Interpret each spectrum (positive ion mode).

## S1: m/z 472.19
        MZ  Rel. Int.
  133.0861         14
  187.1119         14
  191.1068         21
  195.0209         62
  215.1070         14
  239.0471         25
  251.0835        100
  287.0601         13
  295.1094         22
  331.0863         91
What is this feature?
Small ions: 133.0861 C6H13O3+. No confident formula. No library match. tR 8.6 min.

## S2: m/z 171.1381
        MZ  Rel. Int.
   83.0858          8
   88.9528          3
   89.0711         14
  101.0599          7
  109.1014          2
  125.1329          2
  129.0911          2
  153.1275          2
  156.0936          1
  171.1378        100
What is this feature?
Small ions: 153.1275 C10H17O+, 129.0911 C7H13O2+, 125.1329 C9H17+, 109.1014 C8H13+, 101.0599 C5H9O2+, 83.0858 C6H11+. No confident formula. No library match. tR 8.7 min.

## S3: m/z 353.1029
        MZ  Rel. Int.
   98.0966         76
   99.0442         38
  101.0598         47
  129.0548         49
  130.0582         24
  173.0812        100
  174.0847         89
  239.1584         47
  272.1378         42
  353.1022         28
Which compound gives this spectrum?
Small ions: 173.0812 C8H13O4+, 129.0548 C6H9O3+, 101.0598 C5H9O2+, 99.0442 C5H7O2+, 98.0966 C6H12N+. No confident formula. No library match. tR 8.7 min.

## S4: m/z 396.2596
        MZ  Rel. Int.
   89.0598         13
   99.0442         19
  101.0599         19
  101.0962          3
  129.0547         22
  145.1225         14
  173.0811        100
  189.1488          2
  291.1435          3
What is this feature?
Small ions: 173.0811 C8H13O4+, 145.1225 C8H17O2+, 129.0547 C6H9O3+, 101.0599 C5H9O2+, 99.0442 C5H7O2+, 89.0598 C4H9O2+. No confident formula. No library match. tR 8.7 min.

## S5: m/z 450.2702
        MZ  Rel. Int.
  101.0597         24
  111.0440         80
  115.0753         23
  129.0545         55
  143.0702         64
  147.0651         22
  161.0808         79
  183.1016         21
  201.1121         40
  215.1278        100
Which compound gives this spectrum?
Small ions: 161.0808 C7H13O4+, 143.0702 C7H11O3+, 129.0545 C6H9O3+, 115.0753 C6H11O2+, 111.0440 C6H7O2+, 101.0597 C5H9O2+. No confident formula. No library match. tR 8.7 min.

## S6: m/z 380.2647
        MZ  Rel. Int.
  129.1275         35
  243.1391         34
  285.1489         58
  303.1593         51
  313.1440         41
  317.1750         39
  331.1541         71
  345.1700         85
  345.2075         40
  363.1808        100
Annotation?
Small ions: 129.1275 C8H17O+. No confident formula. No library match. tR 8.7 min.

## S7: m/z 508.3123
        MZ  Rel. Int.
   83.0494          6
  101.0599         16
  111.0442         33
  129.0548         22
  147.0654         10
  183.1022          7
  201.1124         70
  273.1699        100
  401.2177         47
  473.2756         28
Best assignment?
Small ions: 147.0654 C6H11O4+, 129.0548 C6H9O3+, 111.0442 C6H7O2+, 101.0599 C5H9O2+, 83.0494 C5H7O+. No confident formula. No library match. tR 8.7 min.

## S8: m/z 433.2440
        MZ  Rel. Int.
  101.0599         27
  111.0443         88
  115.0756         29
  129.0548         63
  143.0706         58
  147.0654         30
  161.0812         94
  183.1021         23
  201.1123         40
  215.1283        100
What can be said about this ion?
Small ions: 161.0812 C7H13O4+, 147.0654 C6H11O4+, 143.0706 C7H11O3+, 129.0548 C6H9O3+, 115.0756 C6H11O2+, 111.0443 C6H7O2+, 101.0599 C5H9O2+. No confident formula. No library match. tR 8.8 min.

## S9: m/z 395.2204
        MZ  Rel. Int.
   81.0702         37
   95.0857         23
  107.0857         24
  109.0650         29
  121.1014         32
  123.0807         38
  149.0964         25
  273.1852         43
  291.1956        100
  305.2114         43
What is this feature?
Small ions: 149.0964 C10H13O+, 123.0807 C8H11O+, 121.1014 C9H13+, 109.0650 C7H9O+, 107.0857 C8H11+, 95.0857 C7H11+, 81.0702 C6H9+. No confident formula. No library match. tR 8.8 min.

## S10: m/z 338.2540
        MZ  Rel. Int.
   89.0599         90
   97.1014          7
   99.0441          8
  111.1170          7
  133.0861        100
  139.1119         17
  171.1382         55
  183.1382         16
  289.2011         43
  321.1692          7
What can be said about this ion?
Small ions: 133.0861 C6H13O3+, 111.1170 C8H15+, 99.0441 C5H7O2+, 97.1014 C7H13+, 89.0599 C4H9O2+. Commonly read as 133.0861 (polyethylene glycol unit), 89.0599 (polyethylene glycol unit), though other structures fit. No confident formula. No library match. tR 8.8 min.

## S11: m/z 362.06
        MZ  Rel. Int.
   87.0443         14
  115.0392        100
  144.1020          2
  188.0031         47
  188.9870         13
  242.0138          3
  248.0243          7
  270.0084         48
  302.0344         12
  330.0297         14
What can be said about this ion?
Small ions: 115.0392 C5H7O3+, 87.0443 C4H7O2+. No confident formula. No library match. tR 8.8 min.

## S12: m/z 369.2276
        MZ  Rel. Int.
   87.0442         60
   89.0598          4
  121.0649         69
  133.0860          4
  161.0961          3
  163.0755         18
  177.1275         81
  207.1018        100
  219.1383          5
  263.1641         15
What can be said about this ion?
Small ions: 121.0649 C8H9O+, 87.0442 C4H7O2+. No confident formula. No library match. tR 8.8 min.

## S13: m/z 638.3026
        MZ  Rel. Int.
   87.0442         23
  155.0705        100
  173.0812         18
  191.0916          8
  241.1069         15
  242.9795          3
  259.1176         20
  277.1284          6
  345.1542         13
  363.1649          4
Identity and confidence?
Small ions: 173.0812 C8H13O4+, 155.0705 C8H11O3+, 87.0442 C4H7O2+. No confident formula. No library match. tR 8.8 min.

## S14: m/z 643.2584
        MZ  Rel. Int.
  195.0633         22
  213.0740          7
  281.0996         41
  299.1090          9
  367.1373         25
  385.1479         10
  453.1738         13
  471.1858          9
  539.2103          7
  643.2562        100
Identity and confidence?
No confident formula. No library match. tR 8.8 min.

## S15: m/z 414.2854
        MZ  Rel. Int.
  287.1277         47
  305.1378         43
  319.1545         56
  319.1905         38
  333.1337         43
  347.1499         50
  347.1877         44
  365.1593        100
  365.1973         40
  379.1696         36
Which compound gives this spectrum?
No confident formula. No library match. tR 8.8 min.

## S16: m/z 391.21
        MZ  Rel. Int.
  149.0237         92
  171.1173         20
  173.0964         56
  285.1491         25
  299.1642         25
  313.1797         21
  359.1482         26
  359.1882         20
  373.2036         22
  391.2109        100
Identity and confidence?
Small ions: 171.1173 C13H15+. No confident formula. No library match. tR 8.9 min.

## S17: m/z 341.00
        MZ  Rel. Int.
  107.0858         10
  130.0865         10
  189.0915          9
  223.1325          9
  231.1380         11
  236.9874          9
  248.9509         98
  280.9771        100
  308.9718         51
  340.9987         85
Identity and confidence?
Small ions: 130.0865 C6H12NO2+, 107.0858 C8H11+. No confident formula. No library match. tR 8.9 min.

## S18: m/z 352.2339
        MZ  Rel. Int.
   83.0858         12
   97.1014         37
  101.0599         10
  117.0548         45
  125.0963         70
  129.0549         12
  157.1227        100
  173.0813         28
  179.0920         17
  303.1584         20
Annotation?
Small ions: 157.1227 C9H17O2+, 129.0549 C6H9O3+, 125.0963 C8H13O+, 117.0548 C5H9O3+, 101.0599 C5H9O2+, 97.1014 C7H13+, 83.0858 C6H11+. No confident formula. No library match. tR 8.9 min.

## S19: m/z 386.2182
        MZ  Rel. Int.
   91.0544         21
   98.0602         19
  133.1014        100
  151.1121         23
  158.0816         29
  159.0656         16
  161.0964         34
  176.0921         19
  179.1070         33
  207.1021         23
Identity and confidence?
Small ions: 159.0656 C7H11O4+, 158.0816 C7H12NO3+, 151.1121 C10H15O+, 133.1014 C10H13+, 98.0602 C5H8NO+, 91.0544 C7H7+. Commonly read as 91.0544 (benzyl or tropylium), though other structures fit. No confident formula. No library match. tR 8.9 min.

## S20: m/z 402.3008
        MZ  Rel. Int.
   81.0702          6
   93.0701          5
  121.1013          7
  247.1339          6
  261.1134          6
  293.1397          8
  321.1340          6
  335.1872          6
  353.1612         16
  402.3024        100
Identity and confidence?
Small ions: 121.1013 C9H13+, 93.0701 C7H9+, 81.0702 C6H9+. No confident formula. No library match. tR 8.9 min.

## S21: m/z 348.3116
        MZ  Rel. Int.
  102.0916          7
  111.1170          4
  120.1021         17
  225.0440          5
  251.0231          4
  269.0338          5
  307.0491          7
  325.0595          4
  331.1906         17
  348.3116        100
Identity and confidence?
Small ions: 120.1021 C5H14NO2+, 111.1170 C8H15+, 102.0916 C5H12NO+. No confident formula. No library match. tR 8.9 min.

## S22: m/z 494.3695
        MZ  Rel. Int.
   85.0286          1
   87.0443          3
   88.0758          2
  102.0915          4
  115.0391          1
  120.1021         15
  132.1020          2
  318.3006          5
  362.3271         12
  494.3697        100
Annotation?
Small ions: 132.1020 C6H14NO2+, 120.1021 C5H14NO2+, 115.0391 C5H7O3+, 102.0915 C5H12NO+, 88.0758 C4H10NO+, 87.0443 C4H7O2+, 85.0286 C4H5O2+. No confident formula. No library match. tR 9.0 min.

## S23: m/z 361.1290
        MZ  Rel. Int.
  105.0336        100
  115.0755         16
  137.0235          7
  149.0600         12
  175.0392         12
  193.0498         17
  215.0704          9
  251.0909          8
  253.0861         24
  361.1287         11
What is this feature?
Small ions: 115.0755 C6H11O2+. No confident formula. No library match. tR 9.0 min.

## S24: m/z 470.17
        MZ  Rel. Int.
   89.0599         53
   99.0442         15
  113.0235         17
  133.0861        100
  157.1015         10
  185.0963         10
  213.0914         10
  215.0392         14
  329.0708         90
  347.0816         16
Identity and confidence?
Small ions: 157.1015 C12H13+, 133.0861 C6H13O3+, 113.0235 C5H5O3+, 99.0442 C5H7O2+, 89.0599 C4H9O2+. Commonly read as 133.0861 (polyethylene glycol unit), 89.0599 (polyethylene glycol unit), though other structures fit. No confident formula. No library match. tR 9.0 min.

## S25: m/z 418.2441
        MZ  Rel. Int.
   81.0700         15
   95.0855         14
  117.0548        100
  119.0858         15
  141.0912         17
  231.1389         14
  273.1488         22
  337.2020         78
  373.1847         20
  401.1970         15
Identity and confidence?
Small ions: 141.0912 C8H13O2+, 119.0858 C9H11+, 117.0548 C5H9O3+, 95.0855 C7H11+, 81.0700 C6H9+. No confident formula. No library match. tR 9.0 min.

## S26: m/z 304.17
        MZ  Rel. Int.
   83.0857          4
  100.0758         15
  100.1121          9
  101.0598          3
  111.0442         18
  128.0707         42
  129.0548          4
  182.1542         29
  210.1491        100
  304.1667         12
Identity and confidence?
Small ions: 128.0707 C6H10NO2+, 111.0442 C6H7O2+, 100.1121 C6H14N+, 100.0758 C5H10NO+. No confident formula. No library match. tR 9.0 min.

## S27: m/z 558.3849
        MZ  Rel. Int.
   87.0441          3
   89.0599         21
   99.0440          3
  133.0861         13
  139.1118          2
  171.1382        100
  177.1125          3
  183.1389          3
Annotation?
Small ions: 171.1382 C10H19O2+, 133.0861 C6H13O3+, 89.0599 C4H9O2+. Commonly read as 89.0599 (polyethylene glycol unit), though other structures fit. No confident formula. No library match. tR 9.0 min.

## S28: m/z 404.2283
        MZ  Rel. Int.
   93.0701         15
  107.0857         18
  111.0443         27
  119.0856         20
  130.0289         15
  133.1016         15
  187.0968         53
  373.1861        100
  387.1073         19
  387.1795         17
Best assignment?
Small ions: 133.1016 C10H13+, 119.0856 C9H11+, 111.0443 C6H7O2+, 107.0857 C8H11+, 93.0701 C7H9+. No confident formula. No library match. tR 9.0 min.

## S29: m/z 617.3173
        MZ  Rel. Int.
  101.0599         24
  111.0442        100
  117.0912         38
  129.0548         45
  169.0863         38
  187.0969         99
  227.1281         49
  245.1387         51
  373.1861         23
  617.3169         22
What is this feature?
Small ions: 169.0863 C9H13O3+, 129.0548 C6H9O3+, 117.0912 C6H13O2+, 111.0442 C6H7O2+, 101.0599 C5H9O2+. No confident formula. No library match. tR 9.0 min.

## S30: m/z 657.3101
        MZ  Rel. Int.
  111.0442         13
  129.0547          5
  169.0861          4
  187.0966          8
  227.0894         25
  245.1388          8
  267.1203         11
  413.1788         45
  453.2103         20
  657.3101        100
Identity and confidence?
Small ions: 129.0547 C6H9O3+, 111.0442 C6H7O2+. No confident formula. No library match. tR 9.0 min.

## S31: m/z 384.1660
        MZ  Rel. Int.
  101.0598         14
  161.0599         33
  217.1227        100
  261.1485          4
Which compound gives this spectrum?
Small ions: 101.0598 C5H9O2+. No confident formula. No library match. tR 9.1 min.

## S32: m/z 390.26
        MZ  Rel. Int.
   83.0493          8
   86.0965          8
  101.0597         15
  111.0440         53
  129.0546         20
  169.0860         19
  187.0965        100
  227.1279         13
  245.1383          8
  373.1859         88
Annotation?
Small ions: 129.0546 C6H9O3+, 111.0440 C6H7O2+, 101.0597 C5H9O2+, 86.0965 C5H12N+, 83.0493 C5H7O+. No confident formula. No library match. tR 9.1 min.

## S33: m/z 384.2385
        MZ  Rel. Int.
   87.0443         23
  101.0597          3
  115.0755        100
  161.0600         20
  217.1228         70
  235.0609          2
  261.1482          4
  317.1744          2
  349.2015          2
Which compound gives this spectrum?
Small ions: 115.0755 C6H11O2+, 87.0443 C4H7O2+. No confident formula. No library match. tR 9.1 min.

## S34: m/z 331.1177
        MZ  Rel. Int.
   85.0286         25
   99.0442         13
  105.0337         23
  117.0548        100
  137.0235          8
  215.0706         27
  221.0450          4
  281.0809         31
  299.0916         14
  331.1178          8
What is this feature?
Small ions: 117.0548 C5H9O3+, 99.0442 C5H7O2+, 85.0286 C4H5O2+. No confident formula. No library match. tR 9.1 min.

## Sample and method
Source given for the study: environmental samples
Instrument: Q Exactive
Sample: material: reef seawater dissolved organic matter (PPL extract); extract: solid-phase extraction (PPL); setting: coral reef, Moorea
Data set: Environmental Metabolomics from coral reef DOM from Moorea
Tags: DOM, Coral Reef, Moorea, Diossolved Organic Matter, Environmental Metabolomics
